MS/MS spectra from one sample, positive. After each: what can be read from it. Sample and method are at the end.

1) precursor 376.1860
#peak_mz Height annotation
84.044 6.34 C4H6NO+
84.081 2.22
86.097 14.72 C5H12N+
102.054 7.18 C4H8NO2+
110.070 2.61
116.070 26.93 C5H10NO2+
119.049 2.76
129.104 4.33
130.052 2.31
132.101 4.03
136.075 29.30 C8H10NO+
137.078 2.31
143.119 3.20
171.114 6.11 C8H15N2O2+
199.070 2.71
199.183 3.94
205.118 5.22 C8H17N2O4+
217.083 16.13 C8H13N2O5+
229.115 2.75
233.129 100.00 C13H17N2O2+
234.131 9.22
243.134 2.38
245.076 13.98
261.124 58.11 C14H17N2O3+
262.132 7.51
270.182 3.56
279.134 21.94 C14H19N2O4+ (C5H7NO lost)
280.136 2.62
341.222 2.21
376.188 14.21 precursor
Annotation: [M+H]+ of C19H25N3O5; probably Pro-Tyr-Pro, O=C(NC(Cc1ccc(O)cc1)C(=O)N1CCCC1C(=O)O)C1CCCN1 or a near isomer. Elutes at 1.0 min.
Candidates for C19H25N3O5 [M+H]+, with the chance of each: Pro-Tyr-Pro, O=C(NC(Cc1ccc(O)cc1)C(=O)N1CCCC1C(=O)O)C1CCCN1, p=71% | other, p=29%

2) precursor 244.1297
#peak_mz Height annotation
84.044 23.00 C4H6NO+
84.082 13.95
84.109 5.49
86.095 33.98
88.043 5.79
91.052 4.90
101.070 9.64 C4H9N2O+
115.091 4.60
120.081 6.08 C8H10N+
121.065 5.34 C8H9O+
128.108 6.53 C7H14NO+
129.102 9.34 C6H13N2O+
130.015 5.04 C4H4NO4+
130.049 16.61 C5H8NO3+
130.085 5.04
134.073 6.08
141.104 6.98
146.899 4.45
147.036 5.04
147.079 82.47 C8H9N3+•
148.078 7.42
154.080 4.60
156.073 7.12
158.060 6.53
158.114 6.53
172.087 4.60 C10H10N3+ (H8O4 lost)
173.127 5.19
175.118 5.49
181.099 9.20
197.126 8.91
225.127 5.64
227.104 14.54 C10H15N2O4+ (NH3 lost)
227.141 9.64
229.123 12.32
237.081 5.04
244.129 100.00 precursor
Annotation: C10H18N3O4+; most likely C10H17N3O4 as [M+H]+. No structure assigned. Likely class: Carboxylic acids and derivatives. Elutes at 1.0 min.
Candidates for C10H17N3O4 [M+H]+, with the chance of each: 5-amino-2-(but-3-enylcarbamoylamino)-5-oxopentanoic acid, C=CCCNC(=O)NC(CCC(N)=O)C(=O)O, p=6% | Pro-Gln, NC(=O)CCC(NC(=O)C1CCCN1)C(=O)O, p=6% | other, p=88%

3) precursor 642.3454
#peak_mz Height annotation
86.096 2.60
130.050 6.09 C5H8NO3+
143.118 6.54 C7H15N2O+
147.076 21.01 C5H11N2O3+
227.103 5.03
244.130 100.00
245.133 12.33
414.235 53.96
415.238 12.40
416.238 2.29
Annotation: C28H48N7O10+; most likely C28H47N7O10 as [M+H]+. No structure assigned. Elutes at 1.0 min.

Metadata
Sample origin: Escherichia coli
Acquired on: maXis 4G
Preparation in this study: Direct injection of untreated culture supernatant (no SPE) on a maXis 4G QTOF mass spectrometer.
Sample metadata: material: culture supernatant; method: direct injection, maXis 4G; setting: American Gut bloom isolates; extract: untreated, no SPE
Study: AMG Bloom Attack untreated supernatant
Tags: bloom, bacteria, cultures
